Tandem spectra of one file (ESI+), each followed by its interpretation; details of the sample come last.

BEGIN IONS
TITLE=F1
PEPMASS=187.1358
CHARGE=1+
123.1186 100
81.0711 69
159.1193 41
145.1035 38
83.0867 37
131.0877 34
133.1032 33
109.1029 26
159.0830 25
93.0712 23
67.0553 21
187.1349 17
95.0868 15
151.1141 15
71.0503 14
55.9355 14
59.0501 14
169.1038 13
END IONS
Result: Losses from the precursor: 2 H2O to 151.1141, 3 H2O to 133.1032, CH2O2 + H2O to 123.1186. Elutes at 544 s.

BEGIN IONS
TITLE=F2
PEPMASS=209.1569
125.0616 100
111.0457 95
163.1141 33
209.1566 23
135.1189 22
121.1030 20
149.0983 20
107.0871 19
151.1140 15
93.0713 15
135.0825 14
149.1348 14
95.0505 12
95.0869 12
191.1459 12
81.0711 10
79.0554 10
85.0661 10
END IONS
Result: Losses from the precursor: H2O to 191.1459, C2H6O to 163.1141, C2H4O2 to 149.1348. Elutes at 543 s.

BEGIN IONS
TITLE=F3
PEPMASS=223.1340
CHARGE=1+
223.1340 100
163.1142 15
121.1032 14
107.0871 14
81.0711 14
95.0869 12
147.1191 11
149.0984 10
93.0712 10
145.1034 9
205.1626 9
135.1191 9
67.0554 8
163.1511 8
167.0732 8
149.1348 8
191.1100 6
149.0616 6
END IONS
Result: Losses from the precursor: C2H2O3 to 149.1348. Elutes at 555 s.

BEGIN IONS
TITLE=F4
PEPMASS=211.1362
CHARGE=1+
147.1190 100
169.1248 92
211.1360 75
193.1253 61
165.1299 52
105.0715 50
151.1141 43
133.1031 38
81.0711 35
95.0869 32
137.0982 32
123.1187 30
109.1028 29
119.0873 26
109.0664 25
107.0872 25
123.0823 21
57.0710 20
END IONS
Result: Losses from the precursor: H2O to 193.1253, C2H2O to 169.1248, CH2O2 to 165.1299, CH2O2 + H2O to 147.1190. Elutes at 544 s.

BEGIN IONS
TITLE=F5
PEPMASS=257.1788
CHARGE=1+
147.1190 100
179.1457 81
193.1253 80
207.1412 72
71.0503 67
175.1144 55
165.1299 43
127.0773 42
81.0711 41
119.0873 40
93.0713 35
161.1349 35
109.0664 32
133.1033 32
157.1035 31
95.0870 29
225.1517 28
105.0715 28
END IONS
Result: Losses from the precursor: CH4O to 225.1517. Elutes at 556 s.

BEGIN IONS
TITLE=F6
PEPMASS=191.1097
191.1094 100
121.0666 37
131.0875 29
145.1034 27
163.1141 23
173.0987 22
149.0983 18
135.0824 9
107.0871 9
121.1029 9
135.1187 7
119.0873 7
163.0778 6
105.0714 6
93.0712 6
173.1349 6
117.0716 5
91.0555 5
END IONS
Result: Best ion formula, uncertain: C9H19O2S+. The call may need more than this one scan. Elutes at 555 s.

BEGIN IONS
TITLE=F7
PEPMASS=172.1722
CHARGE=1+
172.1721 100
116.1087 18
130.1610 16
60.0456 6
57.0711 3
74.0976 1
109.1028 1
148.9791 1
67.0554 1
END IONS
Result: Losses from the precursor: C2H2O to 130.1610, C4H8 to 116.1087. Elutes at 547 s.

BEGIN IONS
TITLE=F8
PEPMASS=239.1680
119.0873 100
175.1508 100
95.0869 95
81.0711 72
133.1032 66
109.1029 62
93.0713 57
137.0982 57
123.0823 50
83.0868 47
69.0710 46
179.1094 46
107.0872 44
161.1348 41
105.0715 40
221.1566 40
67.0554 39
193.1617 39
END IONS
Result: Losses from the precursor: H2O to 221.1566, CH2O2 to 193.1617, CH2O2 + H2O to 175.1508. Elutes at 541 s.

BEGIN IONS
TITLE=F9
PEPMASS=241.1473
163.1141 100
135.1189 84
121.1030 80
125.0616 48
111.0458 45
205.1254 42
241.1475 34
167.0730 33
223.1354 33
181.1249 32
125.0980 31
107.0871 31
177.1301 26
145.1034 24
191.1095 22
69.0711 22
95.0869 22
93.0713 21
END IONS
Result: Losses from the precursor: H2O to 223.1354, 2 H2O to 205.1254, CH2O2 + H2O to 177.1301. Elutes at 540 s.

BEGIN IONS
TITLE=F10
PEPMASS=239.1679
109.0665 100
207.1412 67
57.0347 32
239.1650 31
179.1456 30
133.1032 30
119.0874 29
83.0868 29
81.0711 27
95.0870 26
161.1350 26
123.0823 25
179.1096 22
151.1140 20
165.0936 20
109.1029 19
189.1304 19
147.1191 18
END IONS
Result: Losses from the precursor: CH4O to 207.1412, C2H4O2 to 179.1456. Elutes at 553 s.

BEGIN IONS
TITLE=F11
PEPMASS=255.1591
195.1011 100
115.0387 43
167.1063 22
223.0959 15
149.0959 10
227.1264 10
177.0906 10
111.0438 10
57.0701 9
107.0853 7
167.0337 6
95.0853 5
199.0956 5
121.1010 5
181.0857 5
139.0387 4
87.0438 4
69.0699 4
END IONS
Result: Best ion formula, uncertain: C14H23O4+. Elutes at 562 s.
Peak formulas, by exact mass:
57.0701 = C4H9+
69.0699 = C5H9+
87.0438 = C4H7O2+
95.0853 = C7H11+
107.0853 = C8H11+
111.0438 = C6H7O2+
115.0387 = C5H7O3+
121.1010 = C9H13+
139.0387 = C7H7O3+
149.0959 = C10H13O+
167.1063 = C10H15O2+ loss of C4H8O2
177.0906 = C11H13O2+ loss of C3H10O2
181.0857 = C10H13O3+ loss of C4H10O
195.1011 = C11H15O3+ loss of C3H8O
199.0956 = C10H15O4+ loss of C4H8
227.1264 = C12H19O4+ loss of C2H4

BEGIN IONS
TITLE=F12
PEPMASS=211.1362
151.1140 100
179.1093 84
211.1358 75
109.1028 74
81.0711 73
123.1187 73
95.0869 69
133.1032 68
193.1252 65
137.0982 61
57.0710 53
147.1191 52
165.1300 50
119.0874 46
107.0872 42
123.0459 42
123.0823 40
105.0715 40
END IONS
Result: Losses from the precursor: H2O to 193.1252, CH4O to 179.1093, C2H4O2 to 151.1140, CH2O2 + H2O to 147.1191. Elutes at 550 s.

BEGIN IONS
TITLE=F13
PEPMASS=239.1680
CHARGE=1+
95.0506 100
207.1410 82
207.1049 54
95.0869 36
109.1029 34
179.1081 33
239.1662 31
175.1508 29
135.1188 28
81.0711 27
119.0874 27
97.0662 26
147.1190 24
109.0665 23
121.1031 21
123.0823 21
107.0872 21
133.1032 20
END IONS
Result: Losses from the precursor: CH4O to 207.1410, CH2O2 + H2O to 175.1508. Elutes at 547 s.

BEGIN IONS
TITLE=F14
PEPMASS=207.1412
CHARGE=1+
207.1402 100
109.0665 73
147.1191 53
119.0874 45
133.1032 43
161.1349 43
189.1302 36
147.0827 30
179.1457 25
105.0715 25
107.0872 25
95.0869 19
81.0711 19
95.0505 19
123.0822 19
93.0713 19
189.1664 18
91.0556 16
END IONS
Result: Losses from the precursor: H2O to 189.1302, CO to 179.1457, CH2O2 to 161.1349, C2H4O2 to 147.1191. Elutes at 551 s.

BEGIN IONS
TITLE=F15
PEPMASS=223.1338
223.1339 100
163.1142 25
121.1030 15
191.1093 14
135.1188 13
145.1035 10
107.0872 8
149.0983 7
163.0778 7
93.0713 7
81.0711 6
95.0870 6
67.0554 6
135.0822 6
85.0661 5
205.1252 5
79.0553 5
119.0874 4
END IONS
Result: Not annotated. Elutes at 543 s.

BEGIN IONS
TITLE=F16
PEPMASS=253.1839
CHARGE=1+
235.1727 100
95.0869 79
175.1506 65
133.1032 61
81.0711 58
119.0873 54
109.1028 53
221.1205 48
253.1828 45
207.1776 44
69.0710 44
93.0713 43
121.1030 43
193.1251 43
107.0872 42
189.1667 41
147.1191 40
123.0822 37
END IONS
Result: Losses from the precursor: H2O to 235.1727, CH2O2 to 207.1776, CH2O2 + H2O to 189.1667. Elutes at 552 s.

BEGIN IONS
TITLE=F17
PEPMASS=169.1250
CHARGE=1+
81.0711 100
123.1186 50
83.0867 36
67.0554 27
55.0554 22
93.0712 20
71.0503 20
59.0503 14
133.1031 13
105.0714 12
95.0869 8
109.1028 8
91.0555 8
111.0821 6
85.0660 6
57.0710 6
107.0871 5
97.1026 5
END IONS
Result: Losses from the precursor: 2 H2O to 133.1031, CH2O2 to 123.1186. Elutes at 543 s.

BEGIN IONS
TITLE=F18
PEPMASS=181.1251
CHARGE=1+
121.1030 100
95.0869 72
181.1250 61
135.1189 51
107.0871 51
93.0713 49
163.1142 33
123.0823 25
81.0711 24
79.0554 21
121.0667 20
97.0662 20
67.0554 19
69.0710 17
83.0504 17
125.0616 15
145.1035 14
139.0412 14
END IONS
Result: Losses from the precursor: H2O to 163.1142, CH2O2 to 135.1189, C4H8 to 125.0616, C2H4O2 to 121.1030. Elutes at 552 s.

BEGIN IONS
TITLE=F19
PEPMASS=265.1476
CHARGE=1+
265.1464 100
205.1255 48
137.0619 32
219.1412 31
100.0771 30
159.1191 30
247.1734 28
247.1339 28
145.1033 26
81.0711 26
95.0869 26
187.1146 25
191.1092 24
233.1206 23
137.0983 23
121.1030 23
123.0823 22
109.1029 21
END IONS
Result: Losses from the precursor: CH4O to 233.1206, CH2O2 to 219.1412, C2H4O2 to 205.1255. Elutes at 552 s.

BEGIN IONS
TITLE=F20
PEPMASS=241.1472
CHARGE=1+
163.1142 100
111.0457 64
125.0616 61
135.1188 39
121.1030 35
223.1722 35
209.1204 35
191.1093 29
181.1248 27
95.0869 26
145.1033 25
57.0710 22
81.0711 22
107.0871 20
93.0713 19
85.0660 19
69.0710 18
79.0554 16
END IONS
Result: Losses from the precursor: CH4O to 209.1204, C2H4O2 to 181.1248. Elutes at 547 s.

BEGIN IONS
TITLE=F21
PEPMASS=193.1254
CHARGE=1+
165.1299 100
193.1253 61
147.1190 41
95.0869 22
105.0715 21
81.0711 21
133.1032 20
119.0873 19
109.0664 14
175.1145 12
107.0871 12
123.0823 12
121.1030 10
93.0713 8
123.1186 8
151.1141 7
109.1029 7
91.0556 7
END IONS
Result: Best ion formula, uncertain: C9H21O2S+. The call may need more than this one scan. Elutes at 554 s.

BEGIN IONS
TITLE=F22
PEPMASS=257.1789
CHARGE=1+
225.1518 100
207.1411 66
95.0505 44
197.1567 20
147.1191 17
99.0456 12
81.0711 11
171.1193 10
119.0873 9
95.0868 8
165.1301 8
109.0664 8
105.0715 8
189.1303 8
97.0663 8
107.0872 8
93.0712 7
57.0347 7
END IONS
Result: Losses from the precursor: CH4O to 225.1518, C2H4O2 to 197.1567. Elutes at 547 s.

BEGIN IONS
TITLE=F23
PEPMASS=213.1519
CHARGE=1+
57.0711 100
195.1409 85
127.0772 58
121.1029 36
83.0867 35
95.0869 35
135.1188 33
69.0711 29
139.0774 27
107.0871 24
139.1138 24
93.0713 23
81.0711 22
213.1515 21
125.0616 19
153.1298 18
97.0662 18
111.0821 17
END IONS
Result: Losses from the precursor: H2O to 195.1409, C2H4O2 to 153.1298. Elutes at 550 s.

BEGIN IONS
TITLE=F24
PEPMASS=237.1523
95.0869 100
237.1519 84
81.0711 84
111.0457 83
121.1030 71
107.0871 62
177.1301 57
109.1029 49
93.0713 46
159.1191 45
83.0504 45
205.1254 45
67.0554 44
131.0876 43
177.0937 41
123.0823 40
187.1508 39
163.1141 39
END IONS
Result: Losses from the precursor: CH4O to 205.1254, C2H4O2 to 177.1301. Elutes at 552 s.

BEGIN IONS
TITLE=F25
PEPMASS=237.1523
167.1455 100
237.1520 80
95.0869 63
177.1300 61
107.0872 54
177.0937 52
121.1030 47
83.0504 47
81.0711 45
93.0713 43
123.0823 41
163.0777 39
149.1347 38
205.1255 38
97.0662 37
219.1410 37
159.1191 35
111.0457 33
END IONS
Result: Losses from the precursor: H2O to 219.1410, CH4O to 205.1255, C2H4O2 to 177.1300. Elutes at 546 s.

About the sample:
Source given for the study: environmental samples
Study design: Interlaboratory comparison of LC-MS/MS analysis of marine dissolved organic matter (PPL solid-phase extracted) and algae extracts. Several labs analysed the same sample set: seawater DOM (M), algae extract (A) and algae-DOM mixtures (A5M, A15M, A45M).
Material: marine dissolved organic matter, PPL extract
Extract: PPL solid-phase extraction
Method: laboratory 16
Title: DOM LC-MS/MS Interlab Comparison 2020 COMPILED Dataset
